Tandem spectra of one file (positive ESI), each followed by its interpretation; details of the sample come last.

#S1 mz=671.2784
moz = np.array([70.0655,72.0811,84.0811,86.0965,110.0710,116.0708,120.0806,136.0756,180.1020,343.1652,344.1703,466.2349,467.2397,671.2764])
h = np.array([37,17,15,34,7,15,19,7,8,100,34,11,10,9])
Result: Fragments with one fitting formula: 120.0806 C8H10N+, 86.0965 C5H12N+, 70.0655 C4H8N+. Often a marker: 120.0806 (phenylalanine immonium), 86.0965 (leucine or isoleucine immonium), 70.0655 (proline immonium); isomers are possible. It comes off at 2.8 min.

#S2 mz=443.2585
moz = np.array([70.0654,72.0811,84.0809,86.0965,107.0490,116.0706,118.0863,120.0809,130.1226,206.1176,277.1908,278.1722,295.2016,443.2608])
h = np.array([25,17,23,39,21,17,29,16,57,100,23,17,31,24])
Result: Fragments with one fitting formula: 130.1226 C7H16NO+, 118.0863 C5H12NO2+, 86.0965 C5H12N+. Often a marker: 86.0965 (leucine or isoleucine immonium); isomers are possible. It comes off at 2.8 min.

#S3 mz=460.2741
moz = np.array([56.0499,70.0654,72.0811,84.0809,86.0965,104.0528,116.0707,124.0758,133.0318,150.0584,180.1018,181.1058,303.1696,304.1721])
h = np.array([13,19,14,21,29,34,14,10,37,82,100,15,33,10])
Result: Tentative composition C23H42NO6S+. This scan alone may not settle the call. Estimated probability 0.68. It comes off at 2.8 min.

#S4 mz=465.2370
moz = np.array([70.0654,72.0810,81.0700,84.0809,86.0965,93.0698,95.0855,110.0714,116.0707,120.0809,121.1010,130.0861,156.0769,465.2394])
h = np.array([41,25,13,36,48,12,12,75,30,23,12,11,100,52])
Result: Fragments with one fitting formula: 86.0965 C5H12N+, 84.0809 C5H10N+, 70.0654 C4H8N+. Often a marker: 86.0965 (leucine or isoleucine immonium), 84.0809 (lysine or pipecolate immonium), 70.0654 (proline immonium); isomers are possible. It comes off at 2.8 min.

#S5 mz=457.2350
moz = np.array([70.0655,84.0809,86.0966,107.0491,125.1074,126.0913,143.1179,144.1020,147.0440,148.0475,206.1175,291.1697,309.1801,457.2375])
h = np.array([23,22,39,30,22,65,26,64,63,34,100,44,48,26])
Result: Main product ions: 206.1175 C12H16NO2+, 126.0913 C7H12NO+. Tentative composition C25H33N2O6+. Estimated probability 0.50. It comes off at 2.8 min.
Chance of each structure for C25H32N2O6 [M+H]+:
  O=C(O)CCCN(CCCNC(=O)CCc1ccc(O)cc1)C(=O)CCc1ccc(O)cc1 (in silico), p=0.12
  not listed, p=0.88

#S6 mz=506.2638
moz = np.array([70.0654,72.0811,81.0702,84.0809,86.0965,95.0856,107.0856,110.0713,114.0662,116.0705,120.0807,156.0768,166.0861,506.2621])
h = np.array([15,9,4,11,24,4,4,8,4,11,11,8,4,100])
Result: Tentative composition C27H37N3NaO5+. Another ion of the same compound would help confirm this. Estimated probability 0.60. It comes off at 2.8 min.

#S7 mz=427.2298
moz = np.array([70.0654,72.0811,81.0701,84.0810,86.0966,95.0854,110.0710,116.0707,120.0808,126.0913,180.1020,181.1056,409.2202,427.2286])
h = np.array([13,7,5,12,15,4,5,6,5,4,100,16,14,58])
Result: Neutral losses: H2O to 409.2202. Fragments with one fitting formula: 86.0966 C5H12N+, 84.0810 C5H10N+, 70.0654 C4H8N+. It comes off at 2.8 min.

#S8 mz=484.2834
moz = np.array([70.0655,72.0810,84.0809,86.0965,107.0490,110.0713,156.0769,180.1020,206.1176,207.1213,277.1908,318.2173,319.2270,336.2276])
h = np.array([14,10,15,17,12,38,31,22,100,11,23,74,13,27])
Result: Tentative formulas, best first: C24H42N3O5S+, score 0.32. Fragments with one fitting formula: 110.0713 C5H8N3+, 86.0965 C5H12N+, 84.0809 C5H10N+. Often a marker: 110.0713 (histidine immonium), 86.0965 (leucine or isoleucine immonium); isomers are possible. It comes off at 2.8 min.

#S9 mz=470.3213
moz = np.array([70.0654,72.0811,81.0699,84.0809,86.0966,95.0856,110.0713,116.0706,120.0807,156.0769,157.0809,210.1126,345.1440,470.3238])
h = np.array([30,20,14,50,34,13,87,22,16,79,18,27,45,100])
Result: Tentative formulas, best first: C24H44N3O6+, score 0.13. Fragments with one fitting formula: 110.0713 C5H8N3+, 86.0966 C5H12N+, 84.0809 C5H10N+. Often a marker: 110.0713 (histidine immonium), 86.0966 (leucine or isoleucine immonium), 84.0809 (lysine or pipecolate immonium); isomers are possible. It comes off at 2.8 min.

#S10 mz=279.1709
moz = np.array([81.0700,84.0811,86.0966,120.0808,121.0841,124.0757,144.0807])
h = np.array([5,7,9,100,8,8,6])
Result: Main product ions: 124.0757 C7H10NO+, 120.0808 C8H10N+, 86.0966 C5H12N+. Tentatively H-Leu-Phe-OH, CC(C)CC(N)C(=O)NC(Cc1ccccc1)C(=O)O or a related isomer (C15H22N2O3, [M+H]+). Class: Carboxylic acids and derivatives. Estimated probability 0.63. It comes off at 2.8 min.
Chance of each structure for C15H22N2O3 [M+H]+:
  H-Leu-Phe-OH, CC(C)CC(N)C(=O)NC(Cc1ccccc1)C(=O)O, p=0.14
  Phenylalanylisoleucine, CCC(C)C(NC(=O)C(N)Cc1ccccc1)C(=O)O, p=0.11
  H-Ile-Phe, CCC(C)C(N)C(=O)NC(Cc1ccccc1)C(=O)O, p=0.08
  H-Phe-Leu-OH, CC(C)CC(NC(=O)C(N)Cc1ccccc1)C(=O)O, p=0.03
  not listed, p=0.64

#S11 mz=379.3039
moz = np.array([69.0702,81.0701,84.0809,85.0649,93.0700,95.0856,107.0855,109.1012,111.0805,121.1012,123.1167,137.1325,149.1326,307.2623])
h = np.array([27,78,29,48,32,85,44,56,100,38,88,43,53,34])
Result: Fragments with one fitting formula: 123.1167 C9H15+, 111.0805 C7H11O+, 95.0856 C7H11+. It comes off at 2.8 min.

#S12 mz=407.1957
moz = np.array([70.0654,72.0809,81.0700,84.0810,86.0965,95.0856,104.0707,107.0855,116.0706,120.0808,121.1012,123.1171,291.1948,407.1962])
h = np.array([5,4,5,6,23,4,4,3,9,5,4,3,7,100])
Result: Tentative composition C22H28N2NaO4+. Another ion of the same compound would help confirm this. Estimated probability 0.51. It comes off at 2.9 min.

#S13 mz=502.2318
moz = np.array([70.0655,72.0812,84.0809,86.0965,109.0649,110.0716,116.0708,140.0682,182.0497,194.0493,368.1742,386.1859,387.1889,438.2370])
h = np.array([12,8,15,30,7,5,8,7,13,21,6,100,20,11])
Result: Fragments with one fitting formula: 86.0965 C5H12N+, 84.0809 C5H10N+, 70.0655 C4H8N+. Often a marker: 86.0965 (leucine or isoleucine immonium); isomers are possible. It comes off at 2.9 min.

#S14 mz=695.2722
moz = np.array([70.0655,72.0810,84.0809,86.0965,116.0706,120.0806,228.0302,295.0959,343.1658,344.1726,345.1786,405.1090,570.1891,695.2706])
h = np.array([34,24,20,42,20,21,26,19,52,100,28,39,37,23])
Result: Fragments with one fitting formula: 86.0965 C5H12N+, 72.0810 C4H10N+, 70.0655 C4H8N+. Often a marker: 86.0965 (leucine or isoleucine immonium), 70.0655 (proline immonium); isomers are possible. It comes off at 2.9 min.

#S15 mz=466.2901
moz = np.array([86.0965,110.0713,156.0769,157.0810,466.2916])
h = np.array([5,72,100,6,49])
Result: Assigned ions: 156.0769 C6H10N3O2+, 110.0713 C5H8N3+. Tentative composition C24H40N3O6+. Class: Carboxylic acids and derivatives. Estimated probability 0.64. It comes off at 2.9 min.

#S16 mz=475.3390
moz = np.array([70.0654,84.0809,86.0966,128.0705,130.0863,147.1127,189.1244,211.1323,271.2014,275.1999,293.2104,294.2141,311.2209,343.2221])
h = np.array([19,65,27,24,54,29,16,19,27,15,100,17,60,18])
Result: Tentative composition C24H47N2O7+. Estimated probability 0.59. It comes off at 2.9 min.

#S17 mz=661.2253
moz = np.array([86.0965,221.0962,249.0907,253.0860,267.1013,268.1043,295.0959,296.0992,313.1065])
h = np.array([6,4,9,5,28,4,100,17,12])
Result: Fragment formulas: 313.1065 C18H17O5+, 295.0959 C18H15O4+, 267.1013 C17H15O3+, 249.0907 C17H13O2+. Tentative composition C36H37O12+. Estimated probability 0.66. It comes off at 2.9 min.

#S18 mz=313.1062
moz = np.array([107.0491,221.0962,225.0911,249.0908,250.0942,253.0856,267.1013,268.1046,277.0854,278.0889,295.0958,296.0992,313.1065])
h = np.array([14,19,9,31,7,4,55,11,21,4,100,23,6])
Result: Ion C18H17O5+, likely [M+H]+ of C18H16O5; structure open. Estimated probability 0.87. It comes off at 2.9 min.

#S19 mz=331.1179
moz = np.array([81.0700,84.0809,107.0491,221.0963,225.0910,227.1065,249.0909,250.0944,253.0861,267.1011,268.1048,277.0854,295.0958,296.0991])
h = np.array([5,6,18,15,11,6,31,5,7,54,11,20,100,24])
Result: Ion C18H19O6+, likely [M+H]+ of C18H18O6; structure open. Estimated probability 0.88. It comes off at 2.9 min.
Chance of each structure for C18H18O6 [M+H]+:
  O=C(O)CCc1ccc(O)c(-c2cc(CCC(=O)O)ccc2O)c1, p=0.26
  O=C(O)CCc1ccc(Oc2cc(CCC(=O)O)ccc2O)cc1, p=0.08
  not listed, p=0.66

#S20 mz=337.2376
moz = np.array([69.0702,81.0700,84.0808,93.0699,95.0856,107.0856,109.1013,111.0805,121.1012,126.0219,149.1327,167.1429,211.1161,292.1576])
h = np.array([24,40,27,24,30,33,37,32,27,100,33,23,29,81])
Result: Fragments with one fitting formula: 109.1013 C8H13+, 107.0856 C8H11+, 81.0700 C6H9+. It comes off at 2.9 min.

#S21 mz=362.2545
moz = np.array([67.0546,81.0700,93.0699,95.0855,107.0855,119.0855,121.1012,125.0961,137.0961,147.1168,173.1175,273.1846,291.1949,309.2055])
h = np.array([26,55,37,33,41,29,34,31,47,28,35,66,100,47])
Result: Tentatively delta14-9-PhytoF, CCC(O)C=CC(O)C1CC(O)C(CCCCCCCC(=O)O)O1 or a related isomer (C18H32O6, [M+NH4]+). Estimated probability 0.59. It comes off at 2.9 min.
Chance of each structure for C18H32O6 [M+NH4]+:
  delta14-10-PhytoF, CCC(O)C=CC1OC(C(O)CCCCCCCC(=O)O)CC1O, p=0.13
  delta14-9-PhytoF, CCC(O)C=CC(O)C1CC(O)C(CCCCCCCC(=O)O)O1, p=0.09
  delta10-13-PhytoF, CCC1OC(C(O)C=CC(O)CCCCCCCC(=O)O)CC1O, p=0.04
  FA 18:2+4O, CCC(O)C1CC(O)C(C=CC(O)CCCCCCCC(=O)O)O1, p=0.04
  not listed, p=0.70

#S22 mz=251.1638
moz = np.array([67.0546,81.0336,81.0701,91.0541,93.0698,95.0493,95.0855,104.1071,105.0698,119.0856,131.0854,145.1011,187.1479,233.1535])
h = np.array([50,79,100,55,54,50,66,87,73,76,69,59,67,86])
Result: Neutral losses: H2O to 233.1535, CH2O2 + H2O to 187.1479. Fragments with one fitting formula: 104.1071 C5H14NO+, 81.0701 C6H9+, 81.0336 C5H5O+. Often a marker: 104.1071 (choline); isomers are possible. It comes off at 2.9 min.

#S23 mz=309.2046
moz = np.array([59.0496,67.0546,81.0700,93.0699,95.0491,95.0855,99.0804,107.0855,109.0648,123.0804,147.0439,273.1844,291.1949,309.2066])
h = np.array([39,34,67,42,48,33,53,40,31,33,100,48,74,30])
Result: Neutral losses: H2O to 291.1949, 2 H2O to 273.1844. Fragments with one fitting formula: 99.0804 C6H11O+, 95.0491 C6H7O+, 81.0700 C6H9+. It comes off at 2.9 min.

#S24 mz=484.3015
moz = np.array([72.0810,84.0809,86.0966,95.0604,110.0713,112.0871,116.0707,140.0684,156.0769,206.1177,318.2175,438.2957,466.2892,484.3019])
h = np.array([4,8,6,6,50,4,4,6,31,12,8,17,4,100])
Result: Ion C24H42N3O7+, likely [M+H]+ of C24H41N3O7; structure open. Class: Carboxylic acids and derivatives. This scan alone may not settle the call. Estimated probability 0.77. It comes off at 2.9 min.

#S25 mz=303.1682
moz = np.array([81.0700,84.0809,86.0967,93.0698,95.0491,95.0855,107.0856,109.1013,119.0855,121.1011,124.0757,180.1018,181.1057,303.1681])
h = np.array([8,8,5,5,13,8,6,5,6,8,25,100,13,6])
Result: Tentative composition C17H23N2O3+. This scan alone may not settle the call. Estimated probability 0.59. It comes off at 2.9 min.

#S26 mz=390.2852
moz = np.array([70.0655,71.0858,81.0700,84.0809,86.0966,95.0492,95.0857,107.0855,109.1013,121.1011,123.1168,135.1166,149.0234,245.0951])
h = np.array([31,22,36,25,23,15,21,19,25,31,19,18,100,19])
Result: Tentative composition C20H40NO6+. This scan alone may not settle the call. Estimated probability 0.75. It comes off at 2.9 min.

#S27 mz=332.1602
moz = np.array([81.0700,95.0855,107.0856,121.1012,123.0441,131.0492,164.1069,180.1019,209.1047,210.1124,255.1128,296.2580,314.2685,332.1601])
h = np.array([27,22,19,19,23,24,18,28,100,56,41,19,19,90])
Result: Tentative composition C17H22N3O4+. This scan alone may not settle the call. Estimated probability 0.86. It comes off at 2.9 min.
Chance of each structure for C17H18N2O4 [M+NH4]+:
  DMCM, CCc1c(C(=O)OC)ncc2[nH]c3cc(OC)c(OC)cc3c12, p=0.29
  not listed, p=0.71

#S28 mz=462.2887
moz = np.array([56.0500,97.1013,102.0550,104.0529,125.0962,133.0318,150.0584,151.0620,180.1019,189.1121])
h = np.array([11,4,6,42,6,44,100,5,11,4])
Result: Tentative composition C23H44NO6S+. Estimated probability 0.72. It comes off at 3.0 min.

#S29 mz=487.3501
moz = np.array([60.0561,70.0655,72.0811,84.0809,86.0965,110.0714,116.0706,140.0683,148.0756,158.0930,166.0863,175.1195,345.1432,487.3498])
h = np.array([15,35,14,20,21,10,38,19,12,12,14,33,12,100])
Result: Tentative composition C27H48N2NaO4+. Another ion of the same compound would help confirm this. Estimated probability 0.70. It comes off at 3.0 min.

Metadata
Source: Mus musculus
Acquired on: Q Exactive
Preparation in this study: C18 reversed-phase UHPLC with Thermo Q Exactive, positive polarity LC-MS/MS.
Study design: Untargeted metabolomics of mice exposed to sleep disruption.
Sample: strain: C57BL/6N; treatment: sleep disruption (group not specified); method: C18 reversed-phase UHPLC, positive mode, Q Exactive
Title: ONR MouseStudy
